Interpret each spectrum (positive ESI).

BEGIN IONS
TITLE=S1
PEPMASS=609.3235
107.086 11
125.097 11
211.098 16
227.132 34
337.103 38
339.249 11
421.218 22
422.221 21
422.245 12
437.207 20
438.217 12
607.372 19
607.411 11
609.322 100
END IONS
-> By mass alone: 125.097 C8H13O+, 107.086 C8H11+. No formula scored well. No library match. tR 324 s.

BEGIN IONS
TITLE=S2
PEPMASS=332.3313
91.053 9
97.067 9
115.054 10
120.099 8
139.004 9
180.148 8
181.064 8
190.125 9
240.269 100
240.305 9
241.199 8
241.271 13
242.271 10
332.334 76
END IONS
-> By mass alone: 115.054 C9H7+, 91.053 C7H7+. No formula scored well. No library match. tR 349 s.

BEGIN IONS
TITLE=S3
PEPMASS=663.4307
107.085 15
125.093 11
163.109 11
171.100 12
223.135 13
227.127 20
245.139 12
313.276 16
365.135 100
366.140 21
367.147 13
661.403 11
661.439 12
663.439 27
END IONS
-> By mass alone: 107.085 C8H11+. No formula scored well. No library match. tR 357 s.

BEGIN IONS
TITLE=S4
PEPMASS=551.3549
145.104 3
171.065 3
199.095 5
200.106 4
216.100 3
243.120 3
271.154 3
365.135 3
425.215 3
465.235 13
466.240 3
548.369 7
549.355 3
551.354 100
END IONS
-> Tentative composition C29H52NaO8+. tR 365 s.

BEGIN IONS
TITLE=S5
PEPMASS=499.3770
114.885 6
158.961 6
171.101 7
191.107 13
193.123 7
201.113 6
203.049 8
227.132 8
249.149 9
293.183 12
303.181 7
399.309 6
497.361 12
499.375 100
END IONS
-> Tentative composition C30H52NaO4+. This scan alone may not settle the call. tR 451 s.

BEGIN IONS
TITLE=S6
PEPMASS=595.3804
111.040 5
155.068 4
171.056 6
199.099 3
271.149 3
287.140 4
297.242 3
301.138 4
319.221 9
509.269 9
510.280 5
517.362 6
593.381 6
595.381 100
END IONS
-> Ion formula C31H56NaO9+; adduct and structure open. This scan alone may not settle the call. tR 364 s.

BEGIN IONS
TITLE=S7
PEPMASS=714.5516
90.002 6
109.101 9 C8H13+
245.228 10
250.253 27 C17H32N+
262.254 100 C18H32N+
263.254 14
272.260 10
280.264 15 C18H34NO+
504.479 8 C33H62NO2+
516.474 17
518.486 7
534.492 10
696.555 7
711.436 7
END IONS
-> Ion C40H76NO9+, likely [M+H]+ of C40H75NO9; structure open. Likely class: Sphingolipids. Estimated probability 0.97. tR 485 s.

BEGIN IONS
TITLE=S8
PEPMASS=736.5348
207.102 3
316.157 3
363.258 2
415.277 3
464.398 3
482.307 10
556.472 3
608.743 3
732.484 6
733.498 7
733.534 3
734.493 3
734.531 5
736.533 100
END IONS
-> Ion formula C40H75NNaO9+; adduct and structure open. Another ion of the same compound would help confirm this. tR 485 s.

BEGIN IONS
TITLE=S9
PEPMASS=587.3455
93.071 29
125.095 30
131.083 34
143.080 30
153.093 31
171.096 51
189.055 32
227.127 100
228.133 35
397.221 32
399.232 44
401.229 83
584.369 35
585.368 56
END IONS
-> By mass alone: 93.071 C7H9+. No formula scored well. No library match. tR 325 s.

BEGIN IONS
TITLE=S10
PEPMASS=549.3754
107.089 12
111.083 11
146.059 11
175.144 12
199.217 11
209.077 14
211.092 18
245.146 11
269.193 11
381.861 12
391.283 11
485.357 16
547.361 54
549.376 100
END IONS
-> Neutral losses: CH2O2 + H2O to 485.357. No formula scored well. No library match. tR 440 s.

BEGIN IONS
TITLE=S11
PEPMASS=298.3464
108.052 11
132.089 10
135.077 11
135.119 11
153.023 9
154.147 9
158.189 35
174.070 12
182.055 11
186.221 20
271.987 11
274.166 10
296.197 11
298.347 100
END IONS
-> Ion formula C20H44N+; adduct and structure open. tR 341 s.

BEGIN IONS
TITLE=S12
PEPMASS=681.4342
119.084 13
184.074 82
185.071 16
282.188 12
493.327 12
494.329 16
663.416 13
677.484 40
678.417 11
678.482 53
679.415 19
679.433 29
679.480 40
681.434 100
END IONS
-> No formula scored well. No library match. tR 382 s.

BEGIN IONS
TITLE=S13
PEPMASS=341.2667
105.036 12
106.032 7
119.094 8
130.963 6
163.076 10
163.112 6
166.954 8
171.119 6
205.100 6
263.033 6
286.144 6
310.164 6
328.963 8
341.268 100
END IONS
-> No formula scored well. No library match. tR 380 s.

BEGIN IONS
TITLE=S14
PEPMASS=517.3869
107.089 5
109.066 5 C7H9O+
163.108 6
164.123 5
233.112 19
234.123 7
235.133 7 C14H19O3+
261.145 100 C14H22NaO3+
262.149 18
263.156 6
341.249 4
514.366 5
515.372 9
517.385 49 C30H54NaO5+ (precursor)
END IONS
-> Ion C30H54NaO5+, likely [M+Na]+ of C30H54O5; structure open. This scan alone may not settle the call. Estimated probability 0.91. tR 474 s.

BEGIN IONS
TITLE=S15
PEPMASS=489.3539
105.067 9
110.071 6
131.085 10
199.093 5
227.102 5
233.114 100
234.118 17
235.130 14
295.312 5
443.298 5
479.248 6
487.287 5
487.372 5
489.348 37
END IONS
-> Tentative composition C30H49O5+. This scan alone may not settle the call. Some main peaks are unassigned, so the spectrum may be mixed. tR 470 s.

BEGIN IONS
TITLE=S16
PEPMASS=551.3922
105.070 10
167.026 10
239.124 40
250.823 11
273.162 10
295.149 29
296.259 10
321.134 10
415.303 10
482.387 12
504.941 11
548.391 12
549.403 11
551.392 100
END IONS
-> By mass alone: 105.070 C8H9+. No formula scored well. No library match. tR 484 s.

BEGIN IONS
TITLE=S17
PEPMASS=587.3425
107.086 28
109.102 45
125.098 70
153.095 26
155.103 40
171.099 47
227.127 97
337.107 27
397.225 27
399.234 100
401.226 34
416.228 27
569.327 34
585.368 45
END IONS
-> Tentative composition C30H51O11+. This spectrum alone may not be enough to confirm it. tR 323 s.

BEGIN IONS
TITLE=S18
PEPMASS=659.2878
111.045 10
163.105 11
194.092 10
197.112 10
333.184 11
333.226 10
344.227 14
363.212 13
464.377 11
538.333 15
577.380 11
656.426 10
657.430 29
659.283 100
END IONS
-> Tentative composition C33H50NaO8P2+. Another ion of the same compound would help confirm this. tR 418 s.

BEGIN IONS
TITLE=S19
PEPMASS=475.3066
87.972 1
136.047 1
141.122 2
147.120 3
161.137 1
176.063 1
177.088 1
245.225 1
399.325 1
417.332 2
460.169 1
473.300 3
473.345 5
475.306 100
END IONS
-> Tentative composition C28H43O6+. This scan alone may not settle the call. tR 371 s.

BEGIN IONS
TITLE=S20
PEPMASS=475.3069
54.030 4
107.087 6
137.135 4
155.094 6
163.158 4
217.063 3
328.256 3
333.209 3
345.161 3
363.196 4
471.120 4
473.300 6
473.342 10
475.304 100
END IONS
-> Tentative composition C28H43O6+. This scan alone may not settle the call. tR 367 s.

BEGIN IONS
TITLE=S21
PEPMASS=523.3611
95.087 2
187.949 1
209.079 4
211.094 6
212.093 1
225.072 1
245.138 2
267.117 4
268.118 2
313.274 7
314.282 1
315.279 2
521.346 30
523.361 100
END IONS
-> Tentative composition C28H52NaO7+. tR 437 s.

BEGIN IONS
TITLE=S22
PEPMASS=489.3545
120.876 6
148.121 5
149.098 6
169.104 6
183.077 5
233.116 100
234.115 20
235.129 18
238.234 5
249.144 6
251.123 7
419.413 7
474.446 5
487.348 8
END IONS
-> Tentative composition C30H49O5+. This scan alone may not settle the call. tR 471 s.

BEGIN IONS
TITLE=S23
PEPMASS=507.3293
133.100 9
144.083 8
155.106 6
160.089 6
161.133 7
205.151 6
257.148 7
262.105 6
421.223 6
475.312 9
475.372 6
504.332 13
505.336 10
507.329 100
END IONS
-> Tentative composition C29H47O7+. This scan alone may not settle the call. tR 368 s.

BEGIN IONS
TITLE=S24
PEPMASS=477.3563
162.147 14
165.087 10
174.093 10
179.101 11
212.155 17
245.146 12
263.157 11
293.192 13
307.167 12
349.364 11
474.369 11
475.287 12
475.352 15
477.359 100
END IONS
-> Tentative composition C29H49O5+. This scan alone may not settle the call. tR 473 s.

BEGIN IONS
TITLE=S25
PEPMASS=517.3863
61.970 3
101.994 3
109.101 3
145.101 6 C11H13+
235.129 3
236.129 4
261.076 3
261.145 100 C14H22NaO3+
262.150 19
377.235 3
425.096 3
443.311 3
515.369 12
517.382 33 C30H54NaO5+ (precursor)
END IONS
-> Ion C30H54NaO5+, likely [M+Na]+ of C30H54O5; structure open. This scan alone may not settle the call. Estimated probability 0.92. tR 479 s.

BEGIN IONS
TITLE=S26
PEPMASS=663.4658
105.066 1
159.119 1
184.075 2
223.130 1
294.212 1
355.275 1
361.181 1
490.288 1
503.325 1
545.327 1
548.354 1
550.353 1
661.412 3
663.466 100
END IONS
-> By mass alone: 105.066 C3H9N2O2+. No formula scored well. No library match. tR 375 s.

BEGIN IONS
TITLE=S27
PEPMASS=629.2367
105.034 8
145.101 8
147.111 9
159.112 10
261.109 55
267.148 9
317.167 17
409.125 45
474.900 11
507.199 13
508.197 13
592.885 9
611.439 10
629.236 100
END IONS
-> By mass alone: 145.101 C11H13+. No formula scored well. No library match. tR 391 s.

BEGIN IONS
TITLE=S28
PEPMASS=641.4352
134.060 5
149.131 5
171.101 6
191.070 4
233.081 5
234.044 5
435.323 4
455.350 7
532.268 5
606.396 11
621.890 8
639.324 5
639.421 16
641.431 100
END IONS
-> Neutral losses: H2O + NH3 to 606.396. No formula scored well. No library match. tR 424 s.

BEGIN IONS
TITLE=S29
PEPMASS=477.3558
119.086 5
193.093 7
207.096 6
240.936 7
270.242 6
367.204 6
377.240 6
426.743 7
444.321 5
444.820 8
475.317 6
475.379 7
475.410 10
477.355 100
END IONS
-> Tentative composition C29H49O5+. This scan alone may not settle the call. tR 472 s.

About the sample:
Organism listed for the study: Homo sapiens
MS platform: maXis
Study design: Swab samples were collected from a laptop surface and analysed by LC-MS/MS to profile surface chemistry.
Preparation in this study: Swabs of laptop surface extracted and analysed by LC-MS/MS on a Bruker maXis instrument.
Setting: laptop surface
Material: laptop surface swab
Title: laptop v3
